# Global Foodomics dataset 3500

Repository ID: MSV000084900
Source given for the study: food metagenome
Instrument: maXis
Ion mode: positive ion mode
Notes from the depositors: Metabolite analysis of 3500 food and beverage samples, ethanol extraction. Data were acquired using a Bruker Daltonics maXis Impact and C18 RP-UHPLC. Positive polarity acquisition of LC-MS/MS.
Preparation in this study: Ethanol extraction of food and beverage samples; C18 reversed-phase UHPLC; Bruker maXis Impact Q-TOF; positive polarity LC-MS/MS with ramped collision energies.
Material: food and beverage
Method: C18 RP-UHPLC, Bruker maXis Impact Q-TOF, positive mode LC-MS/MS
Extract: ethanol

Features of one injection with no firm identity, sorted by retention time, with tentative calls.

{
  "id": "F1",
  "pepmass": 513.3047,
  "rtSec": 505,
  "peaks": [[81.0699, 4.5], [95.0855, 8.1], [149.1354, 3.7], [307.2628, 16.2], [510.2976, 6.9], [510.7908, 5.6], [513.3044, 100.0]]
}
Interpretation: Fragments with one fitting formula: 95.0855 C7H11+, 81.0699 C6H9+.

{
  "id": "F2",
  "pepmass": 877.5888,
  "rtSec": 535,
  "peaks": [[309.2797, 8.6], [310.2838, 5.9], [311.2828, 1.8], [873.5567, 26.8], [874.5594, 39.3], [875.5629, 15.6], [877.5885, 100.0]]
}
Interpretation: Ion formula probably C44H86NaO15+. Another ion of the same compound would help confirm this.

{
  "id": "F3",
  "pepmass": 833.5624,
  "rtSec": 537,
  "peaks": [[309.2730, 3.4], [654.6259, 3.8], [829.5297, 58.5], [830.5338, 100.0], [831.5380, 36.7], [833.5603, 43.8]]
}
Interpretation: Ion formula probably C42H82NaO14+. Another ion of the same compound would help confirm this.

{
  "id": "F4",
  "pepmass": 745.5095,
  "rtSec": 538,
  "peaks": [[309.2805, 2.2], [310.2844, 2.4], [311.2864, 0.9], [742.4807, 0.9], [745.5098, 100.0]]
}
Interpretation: Ion formula C38H74NaO12+; adduct and structure open. Another ion of the same compound would help confirm this.

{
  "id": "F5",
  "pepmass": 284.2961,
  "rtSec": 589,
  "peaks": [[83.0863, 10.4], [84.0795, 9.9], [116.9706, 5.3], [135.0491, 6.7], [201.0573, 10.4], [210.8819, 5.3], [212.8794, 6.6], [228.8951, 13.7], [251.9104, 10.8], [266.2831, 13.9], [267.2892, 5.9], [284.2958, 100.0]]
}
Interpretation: Ion formula C18H38NO+; adduct and structure open. This scan alone may not settle the call.

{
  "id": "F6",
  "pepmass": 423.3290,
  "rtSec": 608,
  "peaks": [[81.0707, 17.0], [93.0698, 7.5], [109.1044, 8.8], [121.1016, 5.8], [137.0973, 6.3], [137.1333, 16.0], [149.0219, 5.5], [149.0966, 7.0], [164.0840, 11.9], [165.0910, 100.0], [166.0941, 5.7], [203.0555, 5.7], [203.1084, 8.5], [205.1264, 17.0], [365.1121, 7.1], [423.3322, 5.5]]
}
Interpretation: Fragments with one fitting formula: 165.0910 C10H13O2+, 121.1016 C9H13+, 93.0698 C7H9+.

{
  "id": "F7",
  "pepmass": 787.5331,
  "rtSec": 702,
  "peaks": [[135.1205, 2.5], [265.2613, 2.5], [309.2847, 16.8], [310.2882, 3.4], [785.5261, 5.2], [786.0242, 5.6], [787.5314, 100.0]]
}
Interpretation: Ion formula probably C42H77NO10P+. The selected precursor is its M+1 isotope peak.

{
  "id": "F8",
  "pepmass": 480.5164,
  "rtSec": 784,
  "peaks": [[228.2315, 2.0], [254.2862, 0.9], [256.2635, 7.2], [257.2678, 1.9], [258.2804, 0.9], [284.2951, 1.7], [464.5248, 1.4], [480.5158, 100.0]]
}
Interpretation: [M+H]+ of C32H65NO; a weak lead is N-hexadecylhexadecanamide, CCCCCCCCCCCCCCCCNC(=O)CCCCCCCCCCCCCCC or something close to it.
Assigned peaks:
- 228.2315 = C14H30NO+
- 256.2635 = C16H34NO+
- 284.2951 = C18H38NO+
- 480.5158 = C32H66NO+ (precursor)
Ranked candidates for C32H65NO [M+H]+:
- 0.30 N-octadecyltetradecanamide, CCCCCCCCCCCCCCCCCCNC(=O)CCCCCCCCCCCCC
- 0.19 N-hexadecylhexadecanamide, CCCCCCCCCCCCCCCCNC(=O)CCCCCCCCCCCCCCC
- 0.07 N-tetradecyloctadecanamide, CCCCCCCCCCCCCCCCCC(=O)NCCCCCCCCCCCCCC
- 0.44 none of these
